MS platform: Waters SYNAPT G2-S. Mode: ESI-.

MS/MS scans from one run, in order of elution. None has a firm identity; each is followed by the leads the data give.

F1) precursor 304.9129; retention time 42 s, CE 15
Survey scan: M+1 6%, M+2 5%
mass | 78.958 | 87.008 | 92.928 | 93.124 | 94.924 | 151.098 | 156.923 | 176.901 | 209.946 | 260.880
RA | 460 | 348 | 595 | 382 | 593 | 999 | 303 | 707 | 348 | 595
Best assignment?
Likely inorganic or metal-containing ion. This scan alone may not settle the call. Confidence 0.78.

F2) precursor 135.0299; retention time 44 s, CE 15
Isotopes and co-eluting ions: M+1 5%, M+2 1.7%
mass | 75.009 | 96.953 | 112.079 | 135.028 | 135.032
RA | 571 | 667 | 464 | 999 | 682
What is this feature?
Ion formula C4H7O5-; adduct and structure open.

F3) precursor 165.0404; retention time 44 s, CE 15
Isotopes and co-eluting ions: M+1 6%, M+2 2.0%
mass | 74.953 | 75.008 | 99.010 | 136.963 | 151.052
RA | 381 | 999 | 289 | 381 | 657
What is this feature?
Ion C5H9O6-, likely [M-H]- of C5H10O6; structure open. Some main peaks are unassigned, so the spectrum may be mixed.

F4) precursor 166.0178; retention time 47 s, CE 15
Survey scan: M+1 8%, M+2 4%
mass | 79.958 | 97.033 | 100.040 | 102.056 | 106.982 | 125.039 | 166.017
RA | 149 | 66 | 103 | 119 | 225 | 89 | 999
label | - | - | C4H6NO2- loss of H2O2S | C4H8NO2- loss of O2S | C2H3O3S- loss of C2H5NO | - | precursor
Annotation?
Ion C4H8NO4S-, likely [M-H]- of C4H9NO4S; structure open. Confidence 0.80.
Structure candidates for C4H9NO4S [M-H]-, most likely first: N-Acetyltaurine, CC(=O)NCCS(=O)(=O)O (0.22); something else (0.78)

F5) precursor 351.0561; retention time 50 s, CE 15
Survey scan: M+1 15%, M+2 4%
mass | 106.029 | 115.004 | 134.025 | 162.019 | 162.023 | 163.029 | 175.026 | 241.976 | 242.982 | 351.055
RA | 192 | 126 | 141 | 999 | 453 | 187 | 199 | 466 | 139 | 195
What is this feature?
Ion formula C12H15O12-; adduct and structure open. This scan alone may not settle the call. Some main peaks are unassigned, so the spectrum may be mixed.

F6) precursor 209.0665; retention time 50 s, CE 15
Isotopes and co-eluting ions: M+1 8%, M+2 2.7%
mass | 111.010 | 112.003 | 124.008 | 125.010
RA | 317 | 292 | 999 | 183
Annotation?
Best ion formula, uncertain: C7H13O7-. This ion alone may not settle the call. Some main peaks are unassigned, so the spectrum may be mixed.

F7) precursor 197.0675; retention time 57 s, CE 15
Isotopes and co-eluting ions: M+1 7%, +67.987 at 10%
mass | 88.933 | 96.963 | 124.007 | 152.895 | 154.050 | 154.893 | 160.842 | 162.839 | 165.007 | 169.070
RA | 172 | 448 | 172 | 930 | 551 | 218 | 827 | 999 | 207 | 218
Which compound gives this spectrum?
Best ion formula, uncertain: C6H13O7-. This ion alone may not settle the call. Some main peaks are unassigned, so the spectrum may be mixed.

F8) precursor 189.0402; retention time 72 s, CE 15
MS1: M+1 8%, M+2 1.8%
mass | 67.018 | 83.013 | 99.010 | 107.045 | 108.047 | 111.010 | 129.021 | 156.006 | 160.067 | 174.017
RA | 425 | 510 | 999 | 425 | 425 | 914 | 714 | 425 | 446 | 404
label | C4H3O- | C4H3O2- | C4H3O3- loss of C3H6O3 | - | - | C5H3O3- loss of C2H6O3 | - | - | - | -
What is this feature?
Best ion formula, uncertain: C7H9O6-. Confidence 0.83.

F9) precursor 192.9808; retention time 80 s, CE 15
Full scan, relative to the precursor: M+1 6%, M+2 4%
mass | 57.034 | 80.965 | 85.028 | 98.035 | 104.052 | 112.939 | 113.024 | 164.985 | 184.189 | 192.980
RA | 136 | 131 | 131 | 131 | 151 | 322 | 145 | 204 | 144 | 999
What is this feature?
Ion formula C5H5O6S-; adduct and structure open. This scan alone may not settle the call.

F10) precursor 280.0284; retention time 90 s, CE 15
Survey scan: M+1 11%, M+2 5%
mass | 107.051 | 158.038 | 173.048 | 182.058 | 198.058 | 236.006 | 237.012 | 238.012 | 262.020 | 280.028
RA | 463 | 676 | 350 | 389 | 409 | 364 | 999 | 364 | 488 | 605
label | C7H7O- | - | - | - | C12H8NO2- loss of H2O3S | - | - | - | C12H8NO4S- loss of H2O | precursor
Best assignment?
Best ion formula, uncertain: C12H10NO5S-. Confidence 0.54.
Structure candidates for C12H11NO5S [M-H]-, most likely first: 6-acetamido-4-hydroxynaphthalene-2-sulfonic acid, CC(=O)Nc1ccc2cc(S(=O)(=O)O)cc(O)c2c1 (0.11); something else (0.89)

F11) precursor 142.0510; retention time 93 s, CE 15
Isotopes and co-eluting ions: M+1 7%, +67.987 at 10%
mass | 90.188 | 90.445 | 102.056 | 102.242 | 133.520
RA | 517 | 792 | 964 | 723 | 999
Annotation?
Ion formula C6H8NO3-; adduct and structure open. This scan alone may not settle the call. Some main peaks are unassigned, so the spectrum may be mixed.

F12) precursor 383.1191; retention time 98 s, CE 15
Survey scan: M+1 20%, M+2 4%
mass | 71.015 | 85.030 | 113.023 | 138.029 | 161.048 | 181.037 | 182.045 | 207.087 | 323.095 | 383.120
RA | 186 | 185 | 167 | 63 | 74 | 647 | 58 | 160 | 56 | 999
label | C3H3O2- | C4H5O2- | - | - | - | C5H9O7- | - | C8H15O6- | - | precursor
Identity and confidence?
Best ion formula, uncertain: C14H23O12-. Confidence 0.63.
Structure candidates for C14H24O12 [M-H]-, most likely first: COCC1OC(OC2C(C(=O)O)OC(O)C(O)C2O)C(O)C(O)C1OC (0.15); COC(=O)C1OC(OC2C(O)C(CO)OC(OC)C2O)C(O)C(O)C1O (0.10); COC(=O)C1OC(OC)C(O)C(O)C1OC1OC(CO)C(O)C(O)C1O (0.05); something else (0.70)

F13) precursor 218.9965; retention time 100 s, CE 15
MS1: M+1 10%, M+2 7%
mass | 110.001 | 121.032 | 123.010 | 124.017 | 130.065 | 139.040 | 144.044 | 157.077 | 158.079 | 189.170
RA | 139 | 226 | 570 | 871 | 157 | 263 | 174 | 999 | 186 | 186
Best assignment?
Ion C7H7O6S-, likely [M-H]- of C7H8O6S; structure open. Some main peaks are unassigned, so the spectrum may be mixed.

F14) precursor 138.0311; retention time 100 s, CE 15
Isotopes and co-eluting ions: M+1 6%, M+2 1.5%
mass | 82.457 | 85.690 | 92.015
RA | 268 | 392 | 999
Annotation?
Ion formula C5H4N3O2-; adduct and structure open. Possibly formed in the source.

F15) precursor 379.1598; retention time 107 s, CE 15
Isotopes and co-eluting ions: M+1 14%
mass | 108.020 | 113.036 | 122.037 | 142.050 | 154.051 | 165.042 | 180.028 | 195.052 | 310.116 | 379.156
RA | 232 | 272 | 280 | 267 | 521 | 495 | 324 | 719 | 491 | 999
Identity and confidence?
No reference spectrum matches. Formula: undetermined.

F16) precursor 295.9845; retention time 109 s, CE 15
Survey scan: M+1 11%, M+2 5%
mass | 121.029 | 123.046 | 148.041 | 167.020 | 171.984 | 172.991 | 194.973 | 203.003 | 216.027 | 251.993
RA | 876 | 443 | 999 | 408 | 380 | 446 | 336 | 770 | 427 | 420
label | C7H5O2- | C7H7O2- | C8H6NO2- | - | - | C6H5O4S- | C6H4NaO4S- | C7H7O5S- loss of C2NNaO2 | C9H7NNaO4- loss of SO3 | C8H7NNaO5S- loss of CO2
Identity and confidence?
Ion C9H7NNaO7S-, likely [M+Na-2H]- of C9H9NO7S; structure open. This ion alone may not settle the call. Confidence 0.90.

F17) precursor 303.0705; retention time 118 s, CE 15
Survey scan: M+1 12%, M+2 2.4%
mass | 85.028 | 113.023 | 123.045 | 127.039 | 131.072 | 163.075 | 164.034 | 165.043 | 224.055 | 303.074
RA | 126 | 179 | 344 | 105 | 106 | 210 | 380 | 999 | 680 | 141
label | - | C5H5O3- | C7H7O2- | C6H7O3- | C6H11O3- | C10H11O2- | - | - | - | precursor
Annotation?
Best ion formula, uncertain: C12H15O9-. This scan alone may not settle the call. Confidence 0.80.

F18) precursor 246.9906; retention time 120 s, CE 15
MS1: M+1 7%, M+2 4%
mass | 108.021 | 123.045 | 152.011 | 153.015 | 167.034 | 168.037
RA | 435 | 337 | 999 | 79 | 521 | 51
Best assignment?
Likely metal adduct ion. Confidence 0.63.

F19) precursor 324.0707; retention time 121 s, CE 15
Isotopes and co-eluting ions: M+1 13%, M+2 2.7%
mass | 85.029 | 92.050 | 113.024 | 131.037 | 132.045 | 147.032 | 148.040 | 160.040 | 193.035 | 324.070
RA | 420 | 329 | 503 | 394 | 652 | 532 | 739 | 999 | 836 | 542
label | C4H5O2- | C6H6N- | C5H5O3- | - | C8H6NO- | - | C8H6NO2- | C9H6NO2- | C6H9O7- | precursor
Identity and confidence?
Ion C14H14NO8-, likely [M-H]- of C14H15NO8; structure open. This scan alone may not settle the call. Confidence 0.92.

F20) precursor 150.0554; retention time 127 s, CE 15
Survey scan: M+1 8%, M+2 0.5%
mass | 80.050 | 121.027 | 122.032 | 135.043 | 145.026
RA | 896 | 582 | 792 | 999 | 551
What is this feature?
Ion formula C8H8NO2-; adduct and structure open. Possibly formed in the source. Some main peaks are unassigned, so the spectrum may be mixed.

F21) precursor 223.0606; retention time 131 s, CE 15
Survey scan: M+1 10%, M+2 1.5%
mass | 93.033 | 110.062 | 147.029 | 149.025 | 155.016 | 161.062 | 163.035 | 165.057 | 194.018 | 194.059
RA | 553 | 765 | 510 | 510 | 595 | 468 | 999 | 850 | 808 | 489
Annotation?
Ion formula C11H11O5-; adduct and structure open. This scan alone may not settle the call. Some main peaks are unassigned, so the spectrum may be mixed.

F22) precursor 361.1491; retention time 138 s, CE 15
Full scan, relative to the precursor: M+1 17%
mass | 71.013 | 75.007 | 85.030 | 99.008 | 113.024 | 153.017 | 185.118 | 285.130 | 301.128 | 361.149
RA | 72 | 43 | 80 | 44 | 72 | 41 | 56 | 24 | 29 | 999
label | C3H3O2- | - | C4H5O2- | C4H3O3- | C5H5O3- | - | C10H17O3- | - | C14H21O7- loss of C2H4O2 | precursor
Identity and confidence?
Best ion formula, uncertain: C16H25O9-. Confidence 0.80.

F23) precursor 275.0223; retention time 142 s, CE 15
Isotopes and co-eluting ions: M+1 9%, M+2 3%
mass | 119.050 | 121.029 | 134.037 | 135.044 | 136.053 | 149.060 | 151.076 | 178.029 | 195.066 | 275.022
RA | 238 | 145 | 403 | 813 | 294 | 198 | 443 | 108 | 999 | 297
label | C8H7O- | C7H5O2- | - | C8H7O2- | - | C9H9O2- | C9H11O2- | - | C10H11O4- loss of SO3 | precursor
Best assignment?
Tentatively Dihydro-ferulic acid sulfate, COc1cc(CCC(=O)O)ccc1OS(=O)(=O)O or a related isomer (C10H12O7S, [M-H]-). Likely class: Phenylpropanoic acids. Confidence 0.70.
Structure candidates for C10H12O7S [M-H]-, most likely first: Dihydro-ferulic acid sulfate, COc1cc(CCC(=O)O)ccc1OS(=O)(=O)O (0.24); COc1ccc(CCC(=O)O)cc1OS(=O)(=O)O (0.09); something else (0.67)

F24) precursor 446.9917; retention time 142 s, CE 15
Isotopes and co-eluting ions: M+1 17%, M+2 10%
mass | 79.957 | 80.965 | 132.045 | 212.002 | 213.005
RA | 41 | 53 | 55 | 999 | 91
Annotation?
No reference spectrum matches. Formula candidates: C13H11N4O10S2- 0.12.

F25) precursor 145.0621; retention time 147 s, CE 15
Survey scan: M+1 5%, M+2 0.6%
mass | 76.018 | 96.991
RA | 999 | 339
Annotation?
Best ion formula, uncertain: C5H9N2O3-. This scan alone may not settle the call. Confidence 0.71.
Structure candidates for C5H10N2O3 [M-H]-, most likely first: glycylsarcosine, CN(CC(=O)O)C(=O)CN (0.04); Ala-gly, CC(N)C(=O)NCC(=O)O (0.03); CC(C(=O)O)C(N)C(N)=O (in silico) (0.03); something else (0.90)

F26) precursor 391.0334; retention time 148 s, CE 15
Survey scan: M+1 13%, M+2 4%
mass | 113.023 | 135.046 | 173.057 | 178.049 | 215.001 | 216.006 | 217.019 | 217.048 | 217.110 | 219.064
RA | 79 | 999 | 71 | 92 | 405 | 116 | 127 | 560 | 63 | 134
label | - | C8H7O2- | - | - | C8H7O5S- | - | - | - | - | -
What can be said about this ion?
Best ion formula, uncertain: C14H15O11S-. Confidence 0.79.

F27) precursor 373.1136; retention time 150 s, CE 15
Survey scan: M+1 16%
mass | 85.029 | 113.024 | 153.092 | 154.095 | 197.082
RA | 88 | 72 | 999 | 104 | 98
label | C4H5O2- | C5H5O3- | C9H13O2- | - | C10H13O4-
What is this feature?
Best ion formula, uncertain: C16H21O10-. Confidence 0.69.

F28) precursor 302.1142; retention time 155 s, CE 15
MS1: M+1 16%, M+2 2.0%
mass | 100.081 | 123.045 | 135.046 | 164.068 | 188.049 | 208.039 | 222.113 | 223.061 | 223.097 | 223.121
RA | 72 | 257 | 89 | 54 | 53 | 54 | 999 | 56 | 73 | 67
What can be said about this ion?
Ion formula C15H16N3O4-; adduct and structure open. This scan alone may not settle the call.

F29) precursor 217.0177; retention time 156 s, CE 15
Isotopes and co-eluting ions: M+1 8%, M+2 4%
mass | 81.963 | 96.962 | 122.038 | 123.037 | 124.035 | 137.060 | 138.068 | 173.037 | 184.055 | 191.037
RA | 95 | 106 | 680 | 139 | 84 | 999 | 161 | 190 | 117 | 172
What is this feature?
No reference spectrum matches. Formula candidates: C8H9O5S- 0.59. If right, neutral C8H10O5S, [M-H]-. Losses from the precursor: SO3 to 137.060.

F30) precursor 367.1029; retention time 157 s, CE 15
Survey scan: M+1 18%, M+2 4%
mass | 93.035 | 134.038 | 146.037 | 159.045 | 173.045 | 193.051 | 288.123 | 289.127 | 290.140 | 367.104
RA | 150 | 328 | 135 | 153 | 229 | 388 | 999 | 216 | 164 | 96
label | C6H5O- | - | - | C10H7O2- | C7H9O5- | C10H9O4- | - | - | - | precursor
What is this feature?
Ion formula C17H19O9-; adduct and structure open. Likely class: Organooxygen compounds. Confidence 1.00.
